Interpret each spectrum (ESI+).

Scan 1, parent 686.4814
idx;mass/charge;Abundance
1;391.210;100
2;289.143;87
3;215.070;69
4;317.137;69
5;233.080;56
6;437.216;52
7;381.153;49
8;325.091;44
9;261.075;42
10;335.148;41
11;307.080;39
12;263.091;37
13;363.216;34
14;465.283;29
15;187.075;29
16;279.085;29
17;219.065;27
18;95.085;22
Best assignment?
Low-mass fragments fit 95.085 C7H11+. RT 9.3 min.

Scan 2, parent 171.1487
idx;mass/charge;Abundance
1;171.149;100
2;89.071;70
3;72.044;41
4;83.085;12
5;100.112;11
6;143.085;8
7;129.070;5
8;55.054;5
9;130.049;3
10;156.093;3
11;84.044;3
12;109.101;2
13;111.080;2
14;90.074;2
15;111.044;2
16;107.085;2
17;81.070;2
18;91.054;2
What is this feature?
Ion C9H19N2O+, likely [M+H]+ of C9H18N2O; structure open. RT 9.2 min.
Annotated peaks: 55.054 C4H7+; 72.044 C3H6NO+ (loss of C6H13N); 83.085 C6H11+ (loss of C3H8N2O); 89.071 C3H9N2O+ (loss of C6H10); 100.112 C6H14N+ (loss of C3H5NO); 171.149 precursor
Ranked candidates for C9H18N2O [M+H]+: 0.23 3-Cyclohexyl-1,1-dimethylurea, CN(C)C(=O)NC1CCCCC1; 0.77 something else

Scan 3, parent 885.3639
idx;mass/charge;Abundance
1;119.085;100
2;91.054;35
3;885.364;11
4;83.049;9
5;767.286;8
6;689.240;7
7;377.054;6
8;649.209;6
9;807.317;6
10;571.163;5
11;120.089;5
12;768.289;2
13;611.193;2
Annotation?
Low-mass fragments fit 119.085 C9H11+, 91.054 C7H7+, 83.049 C5H7O+. RT 9.2 min.

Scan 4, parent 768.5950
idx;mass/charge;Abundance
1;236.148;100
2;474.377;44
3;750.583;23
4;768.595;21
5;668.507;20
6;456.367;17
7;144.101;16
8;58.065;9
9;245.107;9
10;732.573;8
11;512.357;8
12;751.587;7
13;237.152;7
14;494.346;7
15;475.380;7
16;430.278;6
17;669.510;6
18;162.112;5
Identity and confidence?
Losses from the precursor: H2O to 750.583. Low-mass fragments fit 162.112 C7H16NO3+, 144.101 C7H14NO2+, 58.065 C3H8N+. RT 9.2 min.

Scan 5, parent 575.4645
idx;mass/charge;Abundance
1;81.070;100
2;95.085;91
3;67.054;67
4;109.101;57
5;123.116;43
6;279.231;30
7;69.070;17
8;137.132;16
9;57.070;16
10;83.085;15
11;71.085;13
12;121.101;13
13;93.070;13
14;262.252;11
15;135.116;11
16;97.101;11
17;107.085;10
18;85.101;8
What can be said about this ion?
Ion formula probably C36H63O5+. RT 9.3 min.
Annotated peaks: 57.070 C4H9+; 67.054 C5H7+; 69.070 C5H9+; 71.085 C5H11+; 81.070 C6H9+; 83.085 C6H11+; 85.101 C6H13+; 93.070 C7H9+; 95.085 C7H11+; 97.101 C7H13+; 107.085 C8H11+; 109.101 C8H13+; 123.116 C9H15+; 135.116 C10H15+; 137.132 C10H17+; 279.231 C18H31O2+

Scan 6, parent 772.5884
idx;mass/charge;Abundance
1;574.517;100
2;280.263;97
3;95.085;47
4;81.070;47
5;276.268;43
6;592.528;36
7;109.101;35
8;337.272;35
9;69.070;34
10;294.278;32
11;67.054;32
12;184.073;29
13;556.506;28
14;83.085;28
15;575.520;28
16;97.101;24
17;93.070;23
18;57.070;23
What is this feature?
A weak lead: HexCer 37:2;O4, C43H81NO10, [M+H]+. RT 9.3 min.
Annotated peaks: 57.070 C4H9+; 67.054 C5H7+; 69.070 C5H9+; 81.070 C6H9+; 83.085 C6H11+; 93.070 C7H9+; 95.085 C7H11+; 97.101 C7H13+; 109.101 C8H13+; 184.073 C9H12O4+•; 276.268 C19H34N+; 280.263 C18H34NO+; 294.278 C19H36NO+; 337.272 C21H37O3+; 574.517 C37H68NO3+; 592.528 C37H70NO4+

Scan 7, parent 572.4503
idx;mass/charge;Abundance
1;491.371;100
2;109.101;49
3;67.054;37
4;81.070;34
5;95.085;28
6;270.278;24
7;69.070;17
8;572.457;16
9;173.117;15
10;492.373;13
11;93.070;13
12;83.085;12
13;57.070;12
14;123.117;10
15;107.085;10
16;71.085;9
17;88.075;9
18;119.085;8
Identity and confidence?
Ion formula probably C32H62NO7+. RT 9.3 min.
Annotated peaks: 57.070 C4H9+; 67.054 C5H7+; 69.070 C5H9+; 71.085 C5H11+; 81.070 C6H9+; 83.085 C6H11+; 93.070 C7H9+; 95.085 C7H11+; 107.085 C8H11+; 109.101 C8H13+; 119.085 C9H11+; 123.117 C9H15+; 173.117 C9H17O3+; 270.278 C17H36NO+; 491.371 C30H51O5+ (loss of C2H11NO2); 572.457 precursor

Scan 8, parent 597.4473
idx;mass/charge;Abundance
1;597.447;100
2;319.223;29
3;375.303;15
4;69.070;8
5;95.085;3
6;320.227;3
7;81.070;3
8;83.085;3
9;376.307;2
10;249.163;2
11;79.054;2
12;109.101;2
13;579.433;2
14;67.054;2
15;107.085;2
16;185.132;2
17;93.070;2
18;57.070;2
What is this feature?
Ion C36H62NaO5+, likely [M+Na]+ of C36H62O5; structure open. RT 9.3 min.
Annotated peaks: 57.070 C4H9+; 67.054 C5H7+; 69.070 C5H9+; 79.054 C6H7+; 81.070 C6H9+; 83.085 C6H11+; 93.070 C7H9+; 95.085 C7H11+; 107.085 C8H11+; 109.101 C8H13+; 185.132 C14H17+; 249.163 C19H21+; 319.223 C18H32NaO3+; 597.447 precursor

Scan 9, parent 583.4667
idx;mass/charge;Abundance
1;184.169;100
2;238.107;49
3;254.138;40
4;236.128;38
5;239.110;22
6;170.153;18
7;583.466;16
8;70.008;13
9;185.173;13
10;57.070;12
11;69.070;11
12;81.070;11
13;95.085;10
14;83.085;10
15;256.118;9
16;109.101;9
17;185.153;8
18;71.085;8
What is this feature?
Low-mass fragments fit 109.101 C8H13+, 95.085 C7H11+, 83.085 C6H11+, 81.070 C6H9+, 71.085 C5H11+, 69.070 C5H9+, 57.070 C4H9+. Candidate ion formulas, none certain: C33H63N2O6+ (86% of fragment height). RT 9.2 min.

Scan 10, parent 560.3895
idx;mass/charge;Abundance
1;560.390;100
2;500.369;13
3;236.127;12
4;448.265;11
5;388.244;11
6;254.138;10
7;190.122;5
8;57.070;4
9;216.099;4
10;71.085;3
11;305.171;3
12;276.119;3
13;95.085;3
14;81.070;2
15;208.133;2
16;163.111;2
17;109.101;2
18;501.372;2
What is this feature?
Ion C31H55NNaO6+, likely [M+Na]+ of C31H55NO6; structure open. This scan alone may not settle the call. RT 9.2 min.
Annotated peaks: 57.070 C4H9+; 71.085 C5H11+; 81.070 C6H9+; 95.085 C7H11+; 109.101 C8H13+; 163.111 C11H15O+; 190.122 C12H16NO+; 208.133 C12H18NO2+; 216.099 C11H15NNaO2+; 236.127 C13H18NO3+; 254.138 C13H20NO4+; 276.119 C13H19NNaO4+; 305.171 C16H26NaO4+; 388.244 C21H35NNaO4+; 448.265 C23H39NNaO6+; 500.369 C29H51NNaO4+ (loss of C2H4O2); 560.390 precursor

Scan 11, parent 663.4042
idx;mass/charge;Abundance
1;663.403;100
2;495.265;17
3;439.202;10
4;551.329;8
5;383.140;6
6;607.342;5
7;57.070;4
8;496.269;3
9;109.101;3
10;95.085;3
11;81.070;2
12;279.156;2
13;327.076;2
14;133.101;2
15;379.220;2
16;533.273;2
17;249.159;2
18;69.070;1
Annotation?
Losses from the precursor: C4H8 to 607.342. Low-mass fragments fit 133.101 C10H13+, 109.101 C8H13+, 95.085 C7H11+, 81.070 C6H9+, 69.070 C5H9+, 57.070 C4H9+. RT 9.3 min.

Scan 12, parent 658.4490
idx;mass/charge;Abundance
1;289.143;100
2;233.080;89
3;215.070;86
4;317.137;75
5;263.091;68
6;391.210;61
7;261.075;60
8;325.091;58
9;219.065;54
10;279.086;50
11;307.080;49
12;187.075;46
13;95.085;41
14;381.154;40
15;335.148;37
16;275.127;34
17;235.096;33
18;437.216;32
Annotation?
Low-mass fragments fit 95.085 C7H11+. RT 9.3 min.

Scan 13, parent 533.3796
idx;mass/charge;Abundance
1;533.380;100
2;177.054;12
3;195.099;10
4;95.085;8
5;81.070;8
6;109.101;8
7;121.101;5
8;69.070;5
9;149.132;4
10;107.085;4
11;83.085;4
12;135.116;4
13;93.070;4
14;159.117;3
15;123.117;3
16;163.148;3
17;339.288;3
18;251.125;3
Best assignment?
Ion formula probably C30H54NaO6+. RT 9.2 min.
Annotated peaks: 69.070 C5H9+; 81.070 C6H9+; 83.085 C6H11+; 93.070 C7H9+; 95.085 C7H11+; 107.085 C8H11+; 109.101 C8H13+; 123.117 C9H15+; 135.116 C10H15+; 149.132 C11H17+; 159.117 C12H15+; 163.148 C12H19+; 177.054 C10H9O3+; 195.099 C9H16NaO3+; 251.125 C12H20NaO4+; 339.288 C21H39O3+; 533.380 precursor

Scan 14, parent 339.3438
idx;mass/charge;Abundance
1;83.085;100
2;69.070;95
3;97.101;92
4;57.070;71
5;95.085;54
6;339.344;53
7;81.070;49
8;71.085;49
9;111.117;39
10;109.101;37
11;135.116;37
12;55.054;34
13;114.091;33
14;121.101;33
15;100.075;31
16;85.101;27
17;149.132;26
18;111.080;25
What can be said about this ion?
Ion C22H44NO+, likely [M+H]+ of C22H43NO; structure open. The selected precursor is its M+1 isotope peak. RT 9.3 min.

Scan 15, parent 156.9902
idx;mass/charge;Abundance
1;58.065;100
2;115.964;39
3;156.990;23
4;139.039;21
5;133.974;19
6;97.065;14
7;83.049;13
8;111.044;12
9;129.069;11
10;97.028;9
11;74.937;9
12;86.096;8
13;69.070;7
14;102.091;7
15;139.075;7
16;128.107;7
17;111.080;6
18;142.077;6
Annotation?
Unknown. RT 9.2 min.

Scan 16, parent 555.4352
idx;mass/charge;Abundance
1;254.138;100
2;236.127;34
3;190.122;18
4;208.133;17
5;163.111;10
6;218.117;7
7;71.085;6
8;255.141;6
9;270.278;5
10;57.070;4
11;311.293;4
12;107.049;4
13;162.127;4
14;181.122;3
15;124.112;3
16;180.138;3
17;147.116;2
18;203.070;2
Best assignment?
Ion formula probably C31H59N2O6+. RT 9.2 min.
Annotated peaks: 57.070 C4H9+; 71.085 C5H11+; 163.111 C11H15O+; 190.122 C12H16NO+; 208.133 C12H18NO2+; 218.117 C13H16NO2+; 236.127 C13H18NO3+; 254.138 C13H20NO4+; 270.278 C17H36NO+; 311.293 C20H39O2+

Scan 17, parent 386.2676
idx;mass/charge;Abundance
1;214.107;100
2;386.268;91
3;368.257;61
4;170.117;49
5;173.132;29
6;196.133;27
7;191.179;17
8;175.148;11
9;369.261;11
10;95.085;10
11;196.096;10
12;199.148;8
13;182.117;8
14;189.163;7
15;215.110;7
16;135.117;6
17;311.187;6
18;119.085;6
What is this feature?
Ion C24H36NO3+, likely [M+H]+ of C24H35NO3; structure open. RT 9.3 min.
Annotated peaks: 95.085 C7H11+; 119.085 C9H11+; 135.117 C10H15+; 170.117 C9H16NO2+; 173.132 C13H17+; 175.148 C13H19+; 182.117 C10H16NO2+; 189.163 C14H21+; 191.179 C14H23+; 196.096 C10H14NO3+; 196.133 C11H18NO2+; 199.148 C15H19+; 368.257 C24H34NO2+ (loss of H2O); 386.268 precursor

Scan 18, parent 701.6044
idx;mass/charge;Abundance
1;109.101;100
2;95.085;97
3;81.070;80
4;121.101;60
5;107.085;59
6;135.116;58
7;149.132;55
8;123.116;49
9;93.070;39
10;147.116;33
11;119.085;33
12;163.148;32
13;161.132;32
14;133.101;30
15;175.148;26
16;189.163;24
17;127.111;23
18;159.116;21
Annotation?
Candidate ion formulas, none certain: C45H81O5+ (100% of fragment height). Top candidate: [M+H]+ of C45H80O5. Assuming C45H81O5+: fragment formulas: 189.163 C14H21+, 175.148 C13H19+, 163.148 C12H19+, 161.132 C12H17+, 159.116 C12H15+, 149.132 C11H17+, 147.116 C11H15+, 135.116 C10H15+, 133.101 C10H13+, 127.111 C8H15O+, 123.116 C9H15+, 119.085 C9H11+, 109.101 C8H13+, 107.085 C8H11+, 95.085 C7H11+, 93.070 C7H9+, 81.070 C6H9+. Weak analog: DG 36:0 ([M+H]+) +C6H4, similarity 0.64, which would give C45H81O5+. RT 9.2 min.

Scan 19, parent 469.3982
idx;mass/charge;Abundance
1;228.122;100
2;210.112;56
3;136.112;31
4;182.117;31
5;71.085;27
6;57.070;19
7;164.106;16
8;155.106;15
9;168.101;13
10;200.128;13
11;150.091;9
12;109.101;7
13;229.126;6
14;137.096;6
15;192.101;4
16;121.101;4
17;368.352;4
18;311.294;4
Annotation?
Candidate ion formulas, none certain: C27H53N2O4+ (97% of fragment height). Top candidate: [M+H]+ of C27H52N2O4. Assuming C27H53N2O4+: main product ions: 228.122 C11H18NO4+, 210.112 C11H16NO3+, 200.128 C10H18NO3+, 192.101 C11H14NO2+, 182.117 C10H16NO2+, 168.101 C9H14NO2+, 164.106 C10H14NO+, 155.106 C9H15O2+, 150.091 C9H12NO+, 137.096 C9H13O+, 136.112 C9H14N+, 109.101 C8H13+, 71.085 C5H11+, 57.070 C4H9+. RT 9.3 min.

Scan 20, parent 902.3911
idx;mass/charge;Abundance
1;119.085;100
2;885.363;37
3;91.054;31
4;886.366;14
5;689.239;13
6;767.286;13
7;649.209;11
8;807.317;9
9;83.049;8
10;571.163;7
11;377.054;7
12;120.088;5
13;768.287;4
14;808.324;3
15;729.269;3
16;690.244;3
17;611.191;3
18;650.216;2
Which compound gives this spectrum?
Ion formula probably C53H62NO8P2+. RT 9.2 min.
Annotated peaks: 83.049 C5H7O+; 91.054 C7H7+; 119.085 C9H11+; 377.054 C14H19O8P2+; 571.163 C29H33O8P2+; 649.209 C35H39O8P2+; 767.286 C44H49O8P2+; 807.317 C47H53O8P2+ (loss of C6H9N); 885.363 C53H59O8P2+ (loss of NH3)
Ranked candidates for C53H58O8P2 [M+NH4]+: 0.46 CC(C)(c1ccccc1)c1ccc(OP2(=O)OCC3(CO2)COP(=O)(Oc2ccc(C(C)(C)c4ccccc4)cc2C(C)(C)c2ccccc2)OC3)c(C(C)(C)c2ccccc2)c1; 0.54 something else

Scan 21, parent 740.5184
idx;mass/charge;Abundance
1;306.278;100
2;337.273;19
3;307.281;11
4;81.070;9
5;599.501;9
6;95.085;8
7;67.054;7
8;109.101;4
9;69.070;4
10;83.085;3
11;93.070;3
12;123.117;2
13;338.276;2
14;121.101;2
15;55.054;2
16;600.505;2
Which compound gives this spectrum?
Ion C41H75NO8P+, likely [M+H]+ of C41H74NO8P; structure open. Class: Glycerophospholipids. RT 9.3 min.
Annotated peaks: 67.054 C5H7+; 69.070 C5H9+; 81.070 C6H9+; 95.085 C7H11+; 109.101 C8H13+; 306.278 C20H36NO+; 337.273 C21H37O3+; 599.501 C39H67O4+
Ranked candidates for C41H74NO8P [M+H]+: 0.30 LNAPE 18:2/N-18:2, CCCCCC=CCC=CCCCCCCCC(=O)NCCOP(=O)(O)OCC(O)COC(=O)CCCCCCCC=CCC=CCCCCC; 0.70 something else

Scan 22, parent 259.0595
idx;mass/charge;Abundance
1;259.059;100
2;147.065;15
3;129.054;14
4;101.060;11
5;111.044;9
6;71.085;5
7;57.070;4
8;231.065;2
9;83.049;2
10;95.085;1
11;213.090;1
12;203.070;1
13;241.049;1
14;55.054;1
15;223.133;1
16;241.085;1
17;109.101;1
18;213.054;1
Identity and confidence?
Ion formula probably C14H11O5+. RT 9.3 min.

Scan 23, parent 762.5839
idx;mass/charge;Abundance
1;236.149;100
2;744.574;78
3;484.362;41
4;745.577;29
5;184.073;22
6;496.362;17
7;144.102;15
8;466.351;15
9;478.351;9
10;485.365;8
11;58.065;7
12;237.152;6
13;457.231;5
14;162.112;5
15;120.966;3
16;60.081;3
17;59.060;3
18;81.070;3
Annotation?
Losses from the precursor: H2O to 744.574. Low-mass fragments fit 144.102 C7H14NO2+, 58.065 C3H8N+. RT 9.2 min.

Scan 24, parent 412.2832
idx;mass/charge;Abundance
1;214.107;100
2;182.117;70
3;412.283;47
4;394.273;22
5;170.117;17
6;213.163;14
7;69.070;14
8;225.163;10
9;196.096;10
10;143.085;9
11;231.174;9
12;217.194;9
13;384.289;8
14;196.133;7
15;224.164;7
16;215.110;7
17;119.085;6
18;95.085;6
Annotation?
The ion is C26H38NO3+. Class: Prenol lipids. RT 9.3 min.
Annotated peaks: 69.070 C5H9+; 95.085 C7H11+; 119.085 C9H11+; 143.085 C11H11+; 170.117 C9H16NO2+; 182.117 C10H16NO2+; 196.096 C10H14NO3+; 196.133 C11H18NO2+; 213.163 C16H21+; 217.194 C16H25+; 224.164 C13H22NO2+; 225.163 C17H21+; 231.174 C16H23O+; 384.289 C25H38NO2+ (loss of CO); 394.273 C26H36NO2+ (loss of H2O); 412.283 precursor

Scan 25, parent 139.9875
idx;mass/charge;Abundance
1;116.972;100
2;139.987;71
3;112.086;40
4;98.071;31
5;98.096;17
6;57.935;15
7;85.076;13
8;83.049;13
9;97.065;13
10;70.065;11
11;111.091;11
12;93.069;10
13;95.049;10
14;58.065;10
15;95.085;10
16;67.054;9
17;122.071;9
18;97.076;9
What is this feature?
Likely inorganic or metal-containing ion. This scan alone may not settle the call. RT 9.2 min.

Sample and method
Organism or sample type: Alternaria
Acquired on: Q Exactive
Preparation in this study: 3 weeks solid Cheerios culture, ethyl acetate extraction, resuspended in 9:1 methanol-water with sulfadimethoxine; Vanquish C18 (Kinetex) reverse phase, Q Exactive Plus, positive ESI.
Material: fungal culture extract
Time: 3 weeks
Method: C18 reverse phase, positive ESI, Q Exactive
Extract: ethyl acetate
Data set: Chemical and Genetic Fungal Diversity
Repository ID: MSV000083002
